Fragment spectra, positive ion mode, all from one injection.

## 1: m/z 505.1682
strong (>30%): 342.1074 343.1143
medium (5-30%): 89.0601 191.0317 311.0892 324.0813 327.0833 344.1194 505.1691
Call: Small ions: 89.0601 C4H9O2+. Formula: undetermined. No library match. It comes off at 1.9 min.

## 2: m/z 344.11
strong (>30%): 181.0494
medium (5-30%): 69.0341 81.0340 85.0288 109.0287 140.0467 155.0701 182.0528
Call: Small ions: 109.0287 C6H5O2+, 85.0288 C4H5O2+, 81.0340 C5H5O+, 69.0341 C4H5O+. Formula: undetermined. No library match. It comes off at 1.3 min.

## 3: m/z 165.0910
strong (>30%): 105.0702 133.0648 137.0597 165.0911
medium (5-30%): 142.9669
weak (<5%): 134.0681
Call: Small ions: 105.0702 C8H9+. Formula: undetermined. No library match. It comes off at 1.6 min.

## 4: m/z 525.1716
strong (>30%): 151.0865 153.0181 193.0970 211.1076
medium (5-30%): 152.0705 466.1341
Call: Formula: undetermined. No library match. It comes off at 1.1 min.

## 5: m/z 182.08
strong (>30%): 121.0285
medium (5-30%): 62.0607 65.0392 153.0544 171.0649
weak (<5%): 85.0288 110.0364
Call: Small ions: 65.0392 C5H5+, 62.0607 C2H8NO+. Formula: undetermined. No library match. It comes off at 1.8 min.

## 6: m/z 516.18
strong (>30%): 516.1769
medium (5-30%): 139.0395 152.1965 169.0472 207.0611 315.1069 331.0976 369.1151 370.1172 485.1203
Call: Tentative composition C21H32NaO13+. The selected precursor is its M+1 isotope peak. Estimated probability 0.66. It comes off at 1.5 min.

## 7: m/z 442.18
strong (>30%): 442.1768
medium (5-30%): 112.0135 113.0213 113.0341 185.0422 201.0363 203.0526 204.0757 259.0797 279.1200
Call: Small ions: 113.0341 C4H5N2O2+. Formula: undetermined. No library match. It comes off at 1.4 min.

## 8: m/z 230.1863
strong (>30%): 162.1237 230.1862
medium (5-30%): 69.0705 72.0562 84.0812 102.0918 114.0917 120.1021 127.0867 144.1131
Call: Small ions: 162.1237 C6H16N3O2+, 144.1131 C6H14N3O+, 120.1021 C5H14NO2+, 102.0918 C5H12NO+, 69.0705 C5H9+. Formula: undetermined. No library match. It comes off at 1.6 min.

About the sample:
Organism: Euphorbiaceae
Instrument: Q-Exactive Plus
Preparation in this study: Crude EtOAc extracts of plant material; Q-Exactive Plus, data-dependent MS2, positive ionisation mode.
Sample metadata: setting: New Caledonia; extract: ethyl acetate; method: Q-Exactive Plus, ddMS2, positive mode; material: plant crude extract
Project: New Caledonian Euphorbiaceae part1
Tags: euphorbiaceae, new-caledonia
